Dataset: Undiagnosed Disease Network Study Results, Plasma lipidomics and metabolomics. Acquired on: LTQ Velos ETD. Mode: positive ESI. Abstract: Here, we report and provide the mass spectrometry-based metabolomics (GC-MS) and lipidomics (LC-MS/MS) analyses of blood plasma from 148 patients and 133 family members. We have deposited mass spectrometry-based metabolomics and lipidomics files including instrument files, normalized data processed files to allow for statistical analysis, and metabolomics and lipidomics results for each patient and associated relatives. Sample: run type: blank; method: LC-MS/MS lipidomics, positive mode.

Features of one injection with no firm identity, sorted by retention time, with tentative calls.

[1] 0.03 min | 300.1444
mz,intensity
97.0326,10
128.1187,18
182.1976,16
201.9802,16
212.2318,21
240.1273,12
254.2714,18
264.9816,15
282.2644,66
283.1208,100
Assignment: No confident formula. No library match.

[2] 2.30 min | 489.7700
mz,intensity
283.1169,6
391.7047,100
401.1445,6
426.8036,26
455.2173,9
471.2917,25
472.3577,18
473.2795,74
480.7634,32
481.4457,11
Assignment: Likely inorganic or metal-containing ion. A better scan would help confirm this. (p = 0.78)

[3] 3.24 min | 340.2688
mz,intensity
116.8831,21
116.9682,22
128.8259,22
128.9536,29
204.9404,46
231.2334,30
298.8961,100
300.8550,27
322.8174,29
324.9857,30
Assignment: Tentative composition C16H38NO6+. Another ion of the same compound would help confirm this.

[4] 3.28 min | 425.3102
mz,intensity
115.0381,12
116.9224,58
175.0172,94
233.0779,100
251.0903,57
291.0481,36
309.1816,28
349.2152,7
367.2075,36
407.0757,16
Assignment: Composition C21H45O8+; not identified further. A better scan would help confirm this. Some main peaks are unassigned, so the spectrum may be mixed.

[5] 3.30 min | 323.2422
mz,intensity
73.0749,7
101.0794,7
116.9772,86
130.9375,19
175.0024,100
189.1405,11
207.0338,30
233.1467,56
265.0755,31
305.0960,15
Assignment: Composition C16H35O6+; not identified further. A better scan would help confirm this. Some main peaks are unassigned, so the spectrum may be mixed.

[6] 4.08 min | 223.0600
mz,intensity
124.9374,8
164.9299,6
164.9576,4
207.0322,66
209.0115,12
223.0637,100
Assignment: Likely siloxane background ion. (p = 0.95)

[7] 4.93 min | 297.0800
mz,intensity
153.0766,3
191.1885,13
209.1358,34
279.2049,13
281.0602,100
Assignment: Likely siloxane background ion. A better scan would help confirm this. (p = 0.93)

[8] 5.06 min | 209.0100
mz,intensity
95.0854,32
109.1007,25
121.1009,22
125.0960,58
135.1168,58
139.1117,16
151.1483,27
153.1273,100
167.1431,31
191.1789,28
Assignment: No confident formula. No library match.

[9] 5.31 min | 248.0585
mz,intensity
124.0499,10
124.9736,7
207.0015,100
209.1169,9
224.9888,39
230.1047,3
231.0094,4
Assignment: Likely siloxane background ion. A better scan would help confirm this. (p = 0.93)

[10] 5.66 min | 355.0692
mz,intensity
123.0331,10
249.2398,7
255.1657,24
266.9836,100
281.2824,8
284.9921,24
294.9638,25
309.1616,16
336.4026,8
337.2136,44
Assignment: Likely siloxane background ion. A better scan would help confirm this. (p = 0.93)

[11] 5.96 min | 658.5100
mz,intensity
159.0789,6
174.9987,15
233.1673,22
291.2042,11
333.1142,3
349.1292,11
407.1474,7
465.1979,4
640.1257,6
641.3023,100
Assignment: Composition C33H72NO11+; not identified further. A better scan would help confirm this. Some main peaks are unassigned, so the spectrum may be mixed.

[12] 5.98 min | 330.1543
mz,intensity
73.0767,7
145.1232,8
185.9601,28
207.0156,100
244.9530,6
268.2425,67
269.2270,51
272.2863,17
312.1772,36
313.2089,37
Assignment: Fragments with one fitting formula: 145.1232 C8H17O2+, 73.0767 C3H9N2+. No confident formula. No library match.

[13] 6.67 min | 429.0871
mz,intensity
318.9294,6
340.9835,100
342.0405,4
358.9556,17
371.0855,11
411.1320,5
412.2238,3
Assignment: Likely siloxane background ion. A better scan would help confirm this. (p = 0.93)

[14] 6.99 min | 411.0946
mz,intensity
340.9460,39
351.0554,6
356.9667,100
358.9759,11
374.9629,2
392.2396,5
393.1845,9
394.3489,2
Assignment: Likely siloxane background ion. A better scan would help confirm this. (p = 0.93)

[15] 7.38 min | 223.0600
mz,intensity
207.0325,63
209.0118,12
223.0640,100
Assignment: Likely siloxane background ion. (p = 0.95)
